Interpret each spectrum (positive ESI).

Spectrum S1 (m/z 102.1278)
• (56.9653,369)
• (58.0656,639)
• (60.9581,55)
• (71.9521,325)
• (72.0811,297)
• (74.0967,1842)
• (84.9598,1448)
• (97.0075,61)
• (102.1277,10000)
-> Likely Triethylamine, CCN(CC)CC (C6H15N, [M+H]+). Class: Organonitrogen compounds. Estimated probability 0.78. RT 18 s.
Peaks: 58.0656 C3H8N+; 72.0811 C4H10N+; 74.0967 C4H12N+; 102.1277 precursor
Chance of each structure for C6H15N [M+H]+: Triethylamine, CCN(CC)CC (0.78); other (0.22)

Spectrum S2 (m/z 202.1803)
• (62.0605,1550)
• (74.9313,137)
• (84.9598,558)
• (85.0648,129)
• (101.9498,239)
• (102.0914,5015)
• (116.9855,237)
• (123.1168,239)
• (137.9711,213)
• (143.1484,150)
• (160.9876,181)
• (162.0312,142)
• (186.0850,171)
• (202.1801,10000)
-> Likely 4-Hydroxy-1-(2-hydroxyethyl)-2,2,6,6-tetramethylpiperidine, CC1(C)CC(O)CC(C)(C)N1CCO (C11H23NO2, [M+H]+). Estimated probability 0.76. RT 18 s.
Peaks: 62.0605 C2H8NO+; 102.0914 C5H12NO+; 123.1168 C9H15+; 202.1801 precursor
Chance of each structure for C11H23NO2 [M+H]+: 4-Hydroxy-1-(2-hydroxyethyl)-2,2,6,6-tetramethylpiperidine, CC1(C)CC(O)CC(C)(C)N1CCO (0.76); 1-(2-hydroxyethyl)-2,2,5,6-tetramethylpiperidin-4-ol, CC1C(O)CC(C)(C)N(CCO)C1C (0.04); 1-(2-hydroxyethyl)-2,2,5,5-tetramethylpiperidin-4-ol, CC1(C)CN(CCO)C(C)(C)CC1O (0.04); other (0.16)

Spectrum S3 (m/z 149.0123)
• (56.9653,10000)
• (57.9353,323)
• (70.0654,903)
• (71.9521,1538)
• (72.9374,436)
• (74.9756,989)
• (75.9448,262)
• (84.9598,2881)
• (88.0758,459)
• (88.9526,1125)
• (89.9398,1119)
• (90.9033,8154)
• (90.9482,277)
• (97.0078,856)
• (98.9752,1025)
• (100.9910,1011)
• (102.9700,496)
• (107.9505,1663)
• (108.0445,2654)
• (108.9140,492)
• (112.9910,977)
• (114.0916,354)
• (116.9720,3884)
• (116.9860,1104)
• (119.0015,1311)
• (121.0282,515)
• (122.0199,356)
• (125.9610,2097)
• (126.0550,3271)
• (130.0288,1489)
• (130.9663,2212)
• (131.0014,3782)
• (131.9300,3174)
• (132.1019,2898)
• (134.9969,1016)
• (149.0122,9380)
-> Likely inorganic or metal-containing ion. Estimated probability 0.80. RT 18 s.

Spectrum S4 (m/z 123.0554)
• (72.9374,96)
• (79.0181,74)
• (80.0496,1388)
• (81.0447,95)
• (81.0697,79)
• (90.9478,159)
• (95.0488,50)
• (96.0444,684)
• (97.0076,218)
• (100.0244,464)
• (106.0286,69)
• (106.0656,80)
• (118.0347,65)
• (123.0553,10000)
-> Likely Nicotinamide, NC(=O)c1cccnc1 (C6H6N2O, [M+H]+). Class: Pyridines and derivatives. Estimated probability 0.86. RT 19 s.
Peaks: 79.0181 C5H3O+; 80.0496 C5H6N+; 81.0447 C4H5N2+; 96.0444 C5H6NO+; 106.0286 C6H4NO+; 123.0553 precursor
Chance of each structure for C6H6N2O [M+H]+: Nicotinamide, NC(=O)c1cccnc1 (0.86); Isonicotinamide, NC(=O)c1ccncc1 (0.05); other (0.09)

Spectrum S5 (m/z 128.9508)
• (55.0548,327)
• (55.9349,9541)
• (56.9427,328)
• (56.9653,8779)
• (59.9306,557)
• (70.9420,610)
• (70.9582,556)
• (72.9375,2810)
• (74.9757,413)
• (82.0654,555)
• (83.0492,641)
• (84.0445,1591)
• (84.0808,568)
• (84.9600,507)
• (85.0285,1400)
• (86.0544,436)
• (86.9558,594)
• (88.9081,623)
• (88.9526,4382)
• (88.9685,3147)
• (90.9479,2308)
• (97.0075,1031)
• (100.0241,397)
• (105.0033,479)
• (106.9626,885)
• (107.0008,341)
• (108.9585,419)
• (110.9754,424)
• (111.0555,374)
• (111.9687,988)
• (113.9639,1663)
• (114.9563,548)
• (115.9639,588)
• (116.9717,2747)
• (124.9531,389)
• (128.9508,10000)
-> Likely inorganic or metal-containing ion. Estimated probability 0.80. RT 19 s.

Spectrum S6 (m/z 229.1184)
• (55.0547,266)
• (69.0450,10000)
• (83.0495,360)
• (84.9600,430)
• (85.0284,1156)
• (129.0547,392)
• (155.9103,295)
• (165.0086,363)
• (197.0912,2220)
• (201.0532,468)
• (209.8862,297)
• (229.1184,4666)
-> Tentative composition C10H17N2O4+. Class: Organooxygen compounds. Estimated probability 0.82. RT 19 s.
Peaks: 69.0450 C3H5N2+; 85.0284 C4H5O2+; 197.0912 C9H13N2O3+; 229.1184 precursor

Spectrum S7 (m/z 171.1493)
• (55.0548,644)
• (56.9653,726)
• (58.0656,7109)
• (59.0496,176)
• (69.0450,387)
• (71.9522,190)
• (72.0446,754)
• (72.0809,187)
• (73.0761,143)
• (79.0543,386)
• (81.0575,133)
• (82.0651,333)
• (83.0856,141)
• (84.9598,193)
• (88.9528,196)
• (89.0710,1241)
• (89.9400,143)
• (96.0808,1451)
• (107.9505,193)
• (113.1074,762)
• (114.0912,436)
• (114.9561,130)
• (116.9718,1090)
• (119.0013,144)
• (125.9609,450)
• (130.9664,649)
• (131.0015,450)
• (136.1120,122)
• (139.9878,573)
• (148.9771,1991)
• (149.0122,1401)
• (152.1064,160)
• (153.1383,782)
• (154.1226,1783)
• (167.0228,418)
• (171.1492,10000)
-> C9H19N2O+; most likely C9H18N2O as [M+H]+. No structure assigned. Estimated probability 0.90. RT 20 s.
Peaks: 55.0548 C4H7+; 58.0656 C3H8N+; 69.0450 C3H5N2+; 72.0446 C3H6NO+; 79.0543 C6H7+; 82.0651 C5H8N+; 89.0710 C3H9N2O+; 96.0808 C6H10N+; 113.1074 C6H13N2+; 114.0912 C6H12NO+; 153.1383 C9H17N2+; 154.1226 C9H16NO+; 171.1492 precursor
Chance of each structure for C9H18N2O [M+H]+: CC1(C)CC(=NO)CC(C)(C)N1 (0.38); other (0.62)

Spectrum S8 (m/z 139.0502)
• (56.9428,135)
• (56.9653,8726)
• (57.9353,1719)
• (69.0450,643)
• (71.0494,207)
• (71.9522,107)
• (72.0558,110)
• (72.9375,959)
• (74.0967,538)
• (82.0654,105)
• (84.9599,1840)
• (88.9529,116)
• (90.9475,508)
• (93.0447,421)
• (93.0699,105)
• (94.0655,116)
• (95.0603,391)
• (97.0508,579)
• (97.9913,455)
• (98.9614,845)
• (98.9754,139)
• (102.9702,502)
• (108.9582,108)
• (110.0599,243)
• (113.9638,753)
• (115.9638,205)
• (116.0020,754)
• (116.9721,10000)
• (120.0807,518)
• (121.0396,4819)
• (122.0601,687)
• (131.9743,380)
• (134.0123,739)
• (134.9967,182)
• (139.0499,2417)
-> Ion formula C6H7N2O2+; adduct and structure open. Some main peaks are unassigned, so the spectrum may be mixed. RT 21 s.

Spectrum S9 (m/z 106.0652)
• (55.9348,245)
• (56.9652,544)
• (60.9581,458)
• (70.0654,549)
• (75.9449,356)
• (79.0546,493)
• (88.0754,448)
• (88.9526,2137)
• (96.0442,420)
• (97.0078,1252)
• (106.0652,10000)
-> Tentative composition C7H8N+. This scan alone may not settle the call. RT 21 s.

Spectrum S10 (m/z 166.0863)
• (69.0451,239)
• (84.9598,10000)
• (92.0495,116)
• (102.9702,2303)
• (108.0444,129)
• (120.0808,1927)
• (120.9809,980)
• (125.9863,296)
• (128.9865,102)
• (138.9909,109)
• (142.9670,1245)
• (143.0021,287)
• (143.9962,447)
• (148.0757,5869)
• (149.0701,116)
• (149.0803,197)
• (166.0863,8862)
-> Tentative composition C9H12NO2+. RT 21 s.

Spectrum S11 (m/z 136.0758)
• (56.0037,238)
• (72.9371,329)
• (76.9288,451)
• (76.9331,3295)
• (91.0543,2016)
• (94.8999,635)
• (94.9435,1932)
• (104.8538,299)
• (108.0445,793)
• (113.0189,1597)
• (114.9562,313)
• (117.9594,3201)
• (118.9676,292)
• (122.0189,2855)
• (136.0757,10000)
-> Tentative composition C8H10NO+. RT 22 s.

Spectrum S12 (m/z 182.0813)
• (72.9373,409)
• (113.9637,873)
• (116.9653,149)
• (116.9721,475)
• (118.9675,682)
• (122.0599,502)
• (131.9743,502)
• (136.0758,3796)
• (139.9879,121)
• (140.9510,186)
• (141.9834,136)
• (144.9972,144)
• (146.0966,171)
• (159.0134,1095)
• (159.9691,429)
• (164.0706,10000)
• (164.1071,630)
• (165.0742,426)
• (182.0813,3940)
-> C9H12NO3+; most likely C9H11NO3 as [M+H]+. No structure assigned. Estimated probability 0.85. RT 22 s.
Peaks: 122.0599 C7H8NO+; 136.0758 C8H10NO+; 164.0706 C9H10NO2+; 182.0813 precursor
Chance of each structure for C9H11NO3 [M+H]+: Tyrosine, NC(Cc1ccc(O)cc1)C(=O)O (0.13); other (0.87)

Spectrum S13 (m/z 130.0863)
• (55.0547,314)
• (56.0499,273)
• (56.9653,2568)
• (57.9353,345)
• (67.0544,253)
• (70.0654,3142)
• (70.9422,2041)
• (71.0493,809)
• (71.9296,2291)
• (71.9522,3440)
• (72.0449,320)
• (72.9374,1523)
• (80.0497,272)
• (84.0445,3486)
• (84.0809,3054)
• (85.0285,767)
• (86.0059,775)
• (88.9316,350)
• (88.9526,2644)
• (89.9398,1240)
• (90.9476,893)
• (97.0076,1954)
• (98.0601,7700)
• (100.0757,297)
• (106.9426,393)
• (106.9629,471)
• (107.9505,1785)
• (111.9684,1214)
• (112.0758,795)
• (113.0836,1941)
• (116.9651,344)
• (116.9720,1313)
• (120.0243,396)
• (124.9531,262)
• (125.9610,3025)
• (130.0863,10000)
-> Ion formula C6H12NO2+; adduct and structure open. RT 22 s.

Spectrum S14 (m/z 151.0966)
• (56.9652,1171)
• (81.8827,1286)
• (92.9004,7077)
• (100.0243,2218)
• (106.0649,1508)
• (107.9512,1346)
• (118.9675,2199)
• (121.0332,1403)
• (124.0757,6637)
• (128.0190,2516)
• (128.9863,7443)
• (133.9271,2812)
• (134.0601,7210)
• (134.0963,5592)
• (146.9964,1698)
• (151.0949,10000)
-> Tentative composition C6H15O4+. RT 24 s.

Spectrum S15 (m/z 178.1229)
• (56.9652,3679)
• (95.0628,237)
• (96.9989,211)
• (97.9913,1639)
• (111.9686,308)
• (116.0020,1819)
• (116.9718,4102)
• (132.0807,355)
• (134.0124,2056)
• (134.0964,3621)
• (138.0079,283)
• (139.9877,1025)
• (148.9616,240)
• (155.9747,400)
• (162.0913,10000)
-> Ion formula C11H16NO+; adduct and structure open. Some main peaks are unassigned, so the spectrum may be mixed. RT 25 s.

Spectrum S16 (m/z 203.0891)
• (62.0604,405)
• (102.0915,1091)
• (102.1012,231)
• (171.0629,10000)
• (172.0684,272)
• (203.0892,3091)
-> Tentative composition C7H16NaO5+. Estimated probability 0.78. RT 27 s.
Peaks: 171.0629 C6H12NaO4+; 203.0892 precursor

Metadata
MS platform: Q Exactive
This injection: run type: blank; method: C18 positive mode Q Exactive
Title: ONR Primary - Human-Plasma
